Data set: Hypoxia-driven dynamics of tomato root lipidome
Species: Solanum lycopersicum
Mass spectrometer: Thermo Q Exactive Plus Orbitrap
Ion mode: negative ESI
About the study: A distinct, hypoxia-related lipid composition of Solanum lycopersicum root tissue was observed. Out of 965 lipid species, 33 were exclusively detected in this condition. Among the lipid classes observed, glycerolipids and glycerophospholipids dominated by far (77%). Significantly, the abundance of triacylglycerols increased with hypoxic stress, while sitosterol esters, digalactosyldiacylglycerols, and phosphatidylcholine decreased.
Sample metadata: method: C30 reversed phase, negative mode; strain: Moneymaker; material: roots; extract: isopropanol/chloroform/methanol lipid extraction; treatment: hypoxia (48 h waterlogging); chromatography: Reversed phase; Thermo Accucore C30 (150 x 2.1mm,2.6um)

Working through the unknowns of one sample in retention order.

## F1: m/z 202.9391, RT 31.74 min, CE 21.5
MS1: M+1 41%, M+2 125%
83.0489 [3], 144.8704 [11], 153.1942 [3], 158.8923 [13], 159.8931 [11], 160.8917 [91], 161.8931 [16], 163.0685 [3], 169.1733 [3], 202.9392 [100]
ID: Reads as inorganic or metal-containing ion.

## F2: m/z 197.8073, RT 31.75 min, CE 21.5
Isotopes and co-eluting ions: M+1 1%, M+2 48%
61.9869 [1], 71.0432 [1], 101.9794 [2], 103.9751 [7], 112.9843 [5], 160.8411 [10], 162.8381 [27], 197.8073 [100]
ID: Reads as inorganic or metal-containing ion.

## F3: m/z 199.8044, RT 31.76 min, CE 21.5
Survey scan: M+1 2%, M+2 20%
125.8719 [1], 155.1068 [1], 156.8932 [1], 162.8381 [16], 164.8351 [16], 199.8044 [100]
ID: Reads as inorganic or metal-containing ion. This scan alone may not settle the call.

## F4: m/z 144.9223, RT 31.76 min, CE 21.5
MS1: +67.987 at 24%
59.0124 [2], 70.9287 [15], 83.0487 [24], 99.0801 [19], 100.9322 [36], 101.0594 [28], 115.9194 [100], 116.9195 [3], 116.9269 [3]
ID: Reads as inorganic or metal-containing ion.

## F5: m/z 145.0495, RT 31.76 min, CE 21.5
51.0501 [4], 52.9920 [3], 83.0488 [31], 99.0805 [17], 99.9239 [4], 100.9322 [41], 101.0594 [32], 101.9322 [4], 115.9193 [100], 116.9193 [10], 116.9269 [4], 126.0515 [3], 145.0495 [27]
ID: Reads as inorganic or metal-containing ion. This scan alone may not settle the call. The spectrum may be mixed.

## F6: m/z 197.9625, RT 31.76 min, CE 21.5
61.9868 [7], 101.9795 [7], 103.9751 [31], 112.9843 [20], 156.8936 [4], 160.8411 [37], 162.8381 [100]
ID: Reads as inorganic or metal-containing ion. The spectrum may be mixed.

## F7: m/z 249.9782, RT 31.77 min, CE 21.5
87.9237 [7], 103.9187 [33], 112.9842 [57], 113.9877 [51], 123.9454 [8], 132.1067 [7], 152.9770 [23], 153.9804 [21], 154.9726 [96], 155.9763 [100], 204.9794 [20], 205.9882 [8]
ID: Reads as inorganic or metal-containing ion. The spectrum may be mixed.

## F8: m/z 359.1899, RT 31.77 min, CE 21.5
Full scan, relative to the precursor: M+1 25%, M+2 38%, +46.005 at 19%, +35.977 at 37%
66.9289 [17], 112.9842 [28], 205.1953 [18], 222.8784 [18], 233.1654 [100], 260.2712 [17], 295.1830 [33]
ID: Ranked ion formulas (unconfirmed): C21H28ClN2O- 0.61. The first would be C21H29ClN2O as [M-H]-. Under C21H28ClN2O-: peaks explained: 233.1654 C14H21N2O-, 205.1953 C15H25-.

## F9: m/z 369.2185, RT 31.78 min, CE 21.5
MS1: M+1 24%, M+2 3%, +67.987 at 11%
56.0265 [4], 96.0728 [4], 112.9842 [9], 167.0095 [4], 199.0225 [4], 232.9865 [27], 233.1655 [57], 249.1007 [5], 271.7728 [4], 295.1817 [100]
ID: Ranked ion formulas (unconfirmed): C22H29N2O3- 0.81. The first would be C22H30N2O3 as [M-H]-. Under C22H29N2O3-: fragments: 295.1817 C19H23N2O-, 233.1655 C14H21N2O-.

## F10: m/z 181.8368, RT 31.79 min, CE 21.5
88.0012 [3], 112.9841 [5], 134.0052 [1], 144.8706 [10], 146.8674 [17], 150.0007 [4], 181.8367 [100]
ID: Reads as inorganic or metal-containing ion.

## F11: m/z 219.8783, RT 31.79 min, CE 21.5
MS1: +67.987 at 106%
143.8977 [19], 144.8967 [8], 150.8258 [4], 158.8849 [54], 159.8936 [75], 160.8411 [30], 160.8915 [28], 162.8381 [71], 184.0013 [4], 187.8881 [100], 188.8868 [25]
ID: Reads as inorganic or metal-containing ion.

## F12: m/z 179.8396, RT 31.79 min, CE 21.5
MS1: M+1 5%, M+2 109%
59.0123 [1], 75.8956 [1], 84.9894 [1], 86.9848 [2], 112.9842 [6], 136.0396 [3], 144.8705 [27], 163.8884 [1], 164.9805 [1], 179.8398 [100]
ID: Reads as inorganic or metal-containing ion.

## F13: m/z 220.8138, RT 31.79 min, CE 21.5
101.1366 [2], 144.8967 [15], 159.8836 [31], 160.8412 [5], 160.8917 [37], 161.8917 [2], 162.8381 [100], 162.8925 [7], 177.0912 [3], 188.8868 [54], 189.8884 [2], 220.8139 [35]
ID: Reads as inorganic or metal-containing ion. The spectrum may be mixed.

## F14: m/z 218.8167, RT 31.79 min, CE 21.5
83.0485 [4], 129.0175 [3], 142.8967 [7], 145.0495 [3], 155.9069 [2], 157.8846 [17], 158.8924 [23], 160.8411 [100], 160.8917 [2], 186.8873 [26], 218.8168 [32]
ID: Reads as inorganic or metal-containing ion.

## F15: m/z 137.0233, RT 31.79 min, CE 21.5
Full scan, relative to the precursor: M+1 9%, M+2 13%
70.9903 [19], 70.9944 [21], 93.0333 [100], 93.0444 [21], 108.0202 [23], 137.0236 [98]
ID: Neutral losses: CO2 to 93.0333.

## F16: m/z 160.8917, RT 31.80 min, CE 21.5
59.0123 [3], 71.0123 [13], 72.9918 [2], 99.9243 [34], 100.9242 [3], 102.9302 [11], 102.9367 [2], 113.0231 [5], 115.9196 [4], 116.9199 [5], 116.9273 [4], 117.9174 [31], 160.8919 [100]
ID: Reads as inorganic or metal-containing ion. The spectrum may be mixed.

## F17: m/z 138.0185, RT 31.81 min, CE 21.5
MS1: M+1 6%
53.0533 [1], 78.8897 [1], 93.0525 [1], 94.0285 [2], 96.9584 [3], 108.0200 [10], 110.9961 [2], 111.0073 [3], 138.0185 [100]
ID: Reads as inorganic or metal-containing ion. This scan alone may not settle the call.

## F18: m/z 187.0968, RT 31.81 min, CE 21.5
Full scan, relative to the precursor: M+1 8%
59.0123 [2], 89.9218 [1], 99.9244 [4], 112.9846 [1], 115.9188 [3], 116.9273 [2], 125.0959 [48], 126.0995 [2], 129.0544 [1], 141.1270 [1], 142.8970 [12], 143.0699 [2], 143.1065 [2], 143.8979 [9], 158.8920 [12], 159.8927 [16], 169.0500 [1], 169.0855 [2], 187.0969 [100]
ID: Reads as inorganic or metal-containing ion. This scan alone may not settle the call.

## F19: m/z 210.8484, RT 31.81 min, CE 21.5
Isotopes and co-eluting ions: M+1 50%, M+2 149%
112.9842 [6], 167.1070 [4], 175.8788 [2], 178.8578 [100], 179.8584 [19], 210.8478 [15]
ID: Reads as inorganic or metal-containing ion.

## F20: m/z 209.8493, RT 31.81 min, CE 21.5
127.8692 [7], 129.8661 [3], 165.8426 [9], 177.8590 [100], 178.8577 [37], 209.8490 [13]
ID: Reads as inorganic or metal-containing ion.

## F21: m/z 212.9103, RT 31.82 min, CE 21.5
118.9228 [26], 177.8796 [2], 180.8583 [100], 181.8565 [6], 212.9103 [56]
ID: Reads as inorganic or metal-containing ion. The spectrum may be mixed.

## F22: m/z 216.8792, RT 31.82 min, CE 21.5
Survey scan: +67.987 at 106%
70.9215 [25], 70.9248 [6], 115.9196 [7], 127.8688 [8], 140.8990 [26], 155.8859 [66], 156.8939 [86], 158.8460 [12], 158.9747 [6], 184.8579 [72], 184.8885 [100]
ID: Reads as inorganic or metal-containing ion.
